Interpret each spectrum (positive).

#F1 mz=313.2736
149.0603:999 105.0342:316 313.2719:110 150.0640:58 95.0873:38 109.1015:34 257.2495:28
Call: Best ion formula, uncertain: C19H37O3+. A better scan would help confirm this. Observed at 8.0 min.

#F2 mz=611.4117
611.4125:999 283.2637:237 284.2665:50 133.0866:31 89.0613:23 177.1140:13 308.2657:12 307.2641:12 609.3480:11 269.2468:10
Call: Best ion formula, uncertain: C32H60NaO9+. This ion alone may not settle the call. Estimated probability 0.73. Observed at 8.1 min.
Annotated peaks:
269.2468: C17H33O2+
283.2637: C18H35O2+
611.4125: precursor

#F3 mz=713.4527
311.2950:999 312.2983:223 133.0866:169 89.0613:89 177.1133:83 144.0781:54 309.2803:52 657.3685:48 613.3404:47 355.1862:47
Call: Small ions: 89.0613 C4H9O2+. Tentative formulas, best first: C42H66O7P+ (82% of fragment height). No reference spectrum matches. Observed at 8.2 min.

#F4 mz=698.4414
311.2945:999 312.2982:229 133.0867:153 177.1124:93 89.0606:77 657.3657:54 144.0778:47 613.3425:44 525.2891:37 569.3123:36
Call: Small ions: 89.0606 C4H9O2+. Tentative formulas, best first: C37H65NO9P+ (92% of fragment height). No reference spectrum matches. Observed at 8.2 min.

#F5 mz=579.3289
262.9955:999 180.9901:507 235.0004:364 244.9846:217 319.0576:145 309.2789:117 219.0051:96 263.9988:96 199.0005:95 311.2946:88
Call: Best ion formula, uncertain: C28H52O10P+. Estimated probability 0.67. Observed at 8.3 min.
Annotated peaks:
180.9901: C4H6O6P+
199.0005: C4H8O7P+
219.0051: C7H8O6P+
235.0004: C7H8O7P+
244.9846: C8H6O7P+
262.9955: C8H8O8P+
309.2789: C20H37O2+
311.2946: C20H39O2+

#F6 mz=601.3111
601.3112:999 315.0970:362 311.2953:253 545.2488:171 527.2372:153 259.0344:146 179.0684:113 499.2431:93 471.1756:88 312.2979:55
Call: Ion C28H51NaO10P+, likely [M+Na]+ of C28H51O10P; structure open. Estimated probability 0.82. Observed at 8.3 min.
Annotated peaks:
179.0684: C8H12NaO3+
311.2953: C20H39O2+
471.1756: C20H33NaO9P+
499.2431: C23H41NaO8P+
527.2372: C24H41NaO9P+ (C4H10O lost)
545.2488: C24H43NaO10P+ (C4H8 lost)
601.3112: precursor

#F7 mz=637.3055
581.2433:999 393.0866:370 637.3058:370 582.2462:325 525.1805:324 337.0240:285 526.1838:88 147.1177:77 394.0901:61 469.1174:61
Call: Best ion formula, uncertain: C33H51O8P2+. Estimated probability 0.58. Observed at 8.3 min.
Annotated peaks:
147.1177: C11H15+
393.0866: C15H23O8P2+
469.1174: C21H27O8P2+
525.1805: C25H35O8P2+
581.2433: C29H43O8P2+ (C4H8 lost)
637.3058: precursor
Structure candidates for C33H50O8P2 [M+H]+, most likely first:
CC(C)(C)c1ccc(OP2(=O)OCC3(CO2)COP(=O)(Oc2ccc(C(C)(C)C)cc2C(C)(C)C)OC3)c(C(C)(C)C)c1 (0.47)
something else (0.53)

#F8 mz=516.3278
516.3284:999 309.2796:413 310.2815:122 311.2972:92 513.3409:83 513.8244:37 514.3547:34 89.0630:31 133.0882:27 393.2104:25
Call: Best ion formula, uncertain: C30H47NO4P+. This ion alone may not settle the call. Observed at 8.3 min.

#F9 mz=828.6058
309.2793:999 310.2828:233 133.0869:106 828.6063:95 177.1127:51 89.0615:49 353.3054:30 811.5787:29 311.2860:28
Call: Tentatively CCCCCCCCC=CCCCCCCCC(=O)OCCOCCOCCOCCOCCOCCOCCOCCOCCOCCOCCOCCO or a related isomer (C42H82O14, [M+NH4]+). Estimated probability 0.58. Observed at 8.4 min.
Annotated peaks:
89.0615: C4H9O2+
309.2793: C20H37O2+
828.6063: precursor
Structure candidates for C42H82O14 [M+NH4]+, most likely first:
CCCCCCCCC=CCCCCCCCC(=O)OCCOCCOCCOCCOCCOCCOCCOCCOCCOCCOCCOCCO (0.58)
CCCCCCCCC=CCCCCCCCC(=O)C(O)COCCOCCOCCOCCOCCOCCOCCOCCOCCOCCOCCO (0.05)
something else (0.37)

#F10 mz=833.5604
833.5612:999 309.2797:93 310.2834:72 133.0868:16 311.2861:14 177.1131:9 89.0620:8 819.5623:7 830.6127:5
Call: Tentatively CCCCCCCCC=CCCCCCCCC(=O)OCCOCCOCCOCCOCCOCCOCCOCCOCCOCCOCCOCCO or a related isomer (C42H82O14, [M+Na]+). This ion alone may not settle the call. Estimated probability 0.52. Observed at 8.4 min.
Annotated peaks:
89.0620: C4H9O2+
833.5612: precursor

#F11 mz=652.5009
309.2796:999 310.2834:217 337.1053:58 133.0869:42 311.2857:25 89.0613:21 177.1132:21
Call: Tentatively CCCCCCCCC=CCCCCCCCC(=O)OCCOCCOCCOCCOCCOCCOCCOCCO or a related isomer (C34H66O10, [M+NH4]+). Estimated probability 0.58. Observed at 8.5 min.
Annotated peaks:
309.2796: C20H37O2+
Structure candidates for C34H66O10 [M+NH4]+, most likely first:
CCCCCCCCC=CCCCCCCCC(=O)OCCOCCOCCOCCOCCOCCOCCOCCO (0.58)
something else (0.42)

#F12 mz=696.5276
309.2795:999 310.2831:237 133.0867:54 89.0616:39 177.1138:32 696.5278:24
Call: Tentatively CCCCCCCCC=CCCCCCCCC(=O)OCCOCCOCCOCCOCCOCCOCCOCCOCCO or a related isomer (C36H70O11, [M+NH4]+). Estimated probability 0.56. Observed at 8.5 min.
Annotated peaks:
309.2795: C20H37O2+
696.5278: precursor
Structure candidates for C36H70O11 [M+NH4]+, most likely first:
CCCCCCCCC=CCCCCCCCC(=O)OCCOCCOCCOCCOCCOCCOCCOCCOCCO (0.56)
something else (0.44)

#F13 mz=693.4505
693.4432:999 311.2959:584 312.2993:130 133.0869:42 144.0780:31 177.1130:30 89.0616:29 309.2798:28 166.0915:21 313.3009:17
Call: Tentative formulas, best first: C39H66O8P+ (92% of fragment height). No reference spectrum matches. Observed at 8.6 min.

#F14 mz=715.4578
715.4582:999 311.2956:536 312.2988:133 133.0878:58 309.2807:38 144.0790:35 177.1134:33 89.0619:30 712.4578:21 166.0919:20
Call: Small ions: 89.0619 C4H9O2+. Tentative formulas, best first: C38H68O10P+ (85% of fragment height). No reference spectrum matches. Observed at 8.6 min.

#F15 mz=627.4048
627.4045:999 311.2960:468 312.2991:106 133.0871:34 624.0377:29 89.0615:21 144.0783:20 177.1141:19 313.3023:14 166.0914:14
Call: Tentative formulas, best first: C34H60O8P+ (82% of fragment height). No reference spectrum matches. Observed at 8.7 min.

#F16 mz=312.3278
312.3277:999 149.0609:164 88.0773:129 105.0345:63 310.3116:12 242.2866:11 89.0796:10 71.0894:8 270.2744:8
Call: Ion C20H42NO+, likely [M+H]+ of C20H41NO; structure open. Observed at 8.9 min.

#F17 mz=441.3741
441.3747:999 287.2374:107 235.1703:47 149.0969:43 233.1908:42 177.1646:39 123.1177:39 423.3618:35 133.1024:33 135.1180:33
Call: Ion C30H49O2+, likely [M+H]+ of C30H48O2; structure open. A better scan would help confirm this. Estimated probability 0.91. Observed at 9.0 min.
Annotated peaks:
123.1177: C9H15+
135.1180: C10H15+
149.0969: C10H13O+
177.1646: C13H21+
233.1908: C16H25O+
235.1703: C15H23O2+
287.2374: C20H31O+
423.3618: C30H47O+ (H2O lost)
441.3747: precursor
Structure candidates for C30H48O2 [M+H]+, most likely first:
11-oxo-alpha-amyrin, CC1CCC2(C)CCC3(C)C(=CC(=O)C4C5(C)CCC(O)C(C)(C)C5CCC43C)C2C1C (0.26)
11-oxo-beta-amyrin, CC1(C)CCC2(C)CCC3(C)C(=CC(=O)C4C5(C)CCC(O)C(C)(C)C5CCC43C)C2C1 (0.18)
something else (0.56)

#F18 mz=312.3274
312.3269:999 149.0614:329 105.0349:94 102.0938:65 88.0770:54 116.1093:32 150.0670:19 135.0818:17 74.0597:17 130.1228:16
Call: Ion C20H42NO+, likely [M+H]+ of C20H41NO; structure open. Observed at 9.2 min.

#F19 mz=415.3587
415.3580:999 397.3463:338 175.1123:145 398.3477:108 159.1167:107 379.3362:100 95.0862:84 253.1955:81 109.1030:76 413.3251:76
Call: Ion C28H47O2+, likely [M+H]+ of C28H46O2; structure open. Estimated probability 0.80. Observed at 9.2 min.
Annotated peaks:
95.0862: C7H11+
109.1030: C8H13+
159.1167: C12H15+
175.1123: C12H15O+
379.3362: C28H43+ (2 H2O lost)
397.3463: C28H45O+ (H2O lost)
415.3580: precursor
Structure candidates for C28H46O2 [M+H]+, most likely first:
CC(C)C(C)CCC(C)C1CCC2C3C(C=O)=C4CC(O)CCC4(C)C3CCC12C (0.17)
7-Ketocampesterol, CC(C)C(C)CCC(C)C1CCC2C3C(=O)C=C4CC(O)CCC4(C)C3CCC12C (0.12)
CCC(CCCC1CCC2C3C(=O)C=C4CC(O)CCC4(C)C3CCC12C)C(C)C (0.03)
something else (0.68)

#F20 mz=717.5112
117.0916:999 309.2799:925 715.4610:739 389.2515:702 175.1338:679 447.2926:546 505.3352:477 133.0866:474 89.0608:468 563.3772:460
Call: Small ions: 89.0608 C4H9O2+. No formula scored well. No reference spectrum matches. Observed at 9.2 min.

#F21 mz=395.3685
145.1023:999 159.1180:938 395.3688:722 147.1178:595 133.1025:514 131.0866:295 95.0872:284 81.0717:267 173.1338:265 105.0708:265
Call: Best ion formula, uncertain: C29H47+. Class: Steroids and steroid derivatives. Estimated probability 0.88. Observed at 9.3 min.
Annotated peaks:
81.0717: C6H9+
95.0872: C7H11+
105.0708: C8H9+
131.0866: C10H11+
145.1023: C11H13+
147.1178: C11H15+
159.1180: C12H15+
173.1338: C13H17+
395.3688: precursor
Structure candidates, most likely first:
Ikshusterol, CCC(CCC(C)C1CCC2C3C(O)C=C4CC(O)CCC4(C)C3CCC12C)C(C)C as [M+H-2H2O]+ (0.19)
Stigmast-4-ene-3,6-diol, CCC(CCC(C)C1CCC2C3CC(O)C4=CC(O)CCC4(C)C3CCC12C)C(C)C as [M+H-2H2O]+ (0.04)
CCC(CCC(C)C1CCC2C3C=CC4=CC=CCC4(C)C3CCC12C)C(C)C as [M+H]+ (0.04)
something else (0.73)

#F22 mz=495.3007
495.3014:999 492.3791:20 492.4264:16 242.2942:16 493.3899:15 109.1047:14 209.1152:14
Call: Composition C29H45NaO3P+; not identified further. This ion alone may not settle the call. Observed at 9.3 min.

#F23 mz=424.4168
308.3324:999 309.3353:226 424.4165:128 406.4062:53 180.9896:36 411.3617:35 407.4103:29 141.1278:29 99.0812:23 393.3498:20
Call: Tentative formulas, best first: C27H54NO2+ (65% of fragment height). The first would be C27H53NO2 as [M+H]+. Assuming C27H54NO2+: main product ions: 406.4062 C27H52NO+, 308.3324 C21H42N+. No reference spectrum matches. Observed at 9.4 min.

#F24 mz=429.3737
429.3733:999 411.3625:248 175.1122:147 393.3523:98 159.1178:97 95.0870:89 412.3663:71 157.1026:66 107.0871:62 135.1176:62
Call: Tentatively CCC(CCC(C)C1CCC2C3C(=O)C=C4CC(O)CCC4(C)C3CCC12C)C(C)C or a related isomer (C29H48O2, [M+H]+). Estimated probability 0.51. Observed at 9.4 min.
Annotated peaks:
95.0870: C7H11+
107.0871: C8H11+
135.1176: C10H15+
157.1026: C12H13+
159.1178: C12H15+
175.1122: C12H15O+
393.3523: C29H45+ (2 H2O lost)
411.3625: C29H47O+ (H2O lost)
429.3733: precursor
Structure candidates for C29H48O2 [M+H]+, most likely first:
CCC(CCC(C)C1CCC2C3C(=O)C=C4CC(O)CCC4(C)C3CCC12C)C(C)C (0.24)
6alpha-hydroxystigmast-4-en-3-one, CCC(CCC(C)C1CCC2C3CC(O)C4=CC(=O)CCC4(C)C3CCC12C)C(C)C (0.10)
CCC(CCC(C)C1CCC2C3C(C=O)=C4CC(O)CCC4(C)C3CCC12C)C(C)C (0.05)
something else (0.61)

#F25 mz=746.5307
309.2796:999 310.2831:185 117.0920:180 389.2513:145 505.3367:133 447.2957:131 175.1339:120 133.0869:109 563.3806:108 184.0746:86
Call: Tentative formulas, best first: C40H77NO9P+ (97% of fragment height). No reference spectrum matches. Observed at 9.4 min.

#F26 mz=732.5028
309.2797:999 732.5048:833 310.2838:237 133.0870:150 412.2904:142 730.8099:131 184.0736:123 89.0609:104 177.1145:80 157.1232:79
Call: Small ions: 89.0609 C4H9O2+. No formula scored well. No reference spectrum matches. Observed at 9.5 min.

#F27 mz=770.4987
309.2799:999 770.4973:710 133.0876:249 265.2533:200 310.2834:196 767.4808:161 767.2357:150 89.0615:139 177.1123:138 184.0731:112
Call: A weak lead: PS 35:4, C41H72NO10P, [M+H]+. Estimated probability 0.56. Observed at 9.5 min.
Annotated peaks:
184.0731: C5H15NO4P+
265.2533: C18H33O+
309.2799: C20H37O2+
770.4973: precursor

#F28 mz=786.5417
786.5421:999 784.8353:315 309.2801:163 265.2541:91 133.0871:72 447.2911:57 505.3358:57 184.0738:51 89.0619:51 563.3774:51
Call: Best ion formula, uncertain: C44H78NNaO7P+. This ion alone may not settle the call. Estimated probability 0.80. Observed at 9.6 min.

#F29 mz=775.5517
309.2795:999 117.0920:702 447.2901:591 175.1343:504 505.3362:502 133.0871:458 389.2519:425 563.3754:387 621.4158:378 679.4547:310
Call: No formula scored well. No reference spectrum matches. Observed at 9.6 min.

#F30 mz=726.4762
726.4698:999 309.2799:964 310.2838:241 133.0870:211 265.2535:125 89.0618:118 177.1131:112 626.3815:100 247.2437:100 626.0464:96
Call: Small ions: 89.0618 C4H9O2+. No formula scored well. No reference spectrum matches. Observed at 9.8 min.

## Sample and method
Source: Homo sapiens
Acquired on: maXis
Preparation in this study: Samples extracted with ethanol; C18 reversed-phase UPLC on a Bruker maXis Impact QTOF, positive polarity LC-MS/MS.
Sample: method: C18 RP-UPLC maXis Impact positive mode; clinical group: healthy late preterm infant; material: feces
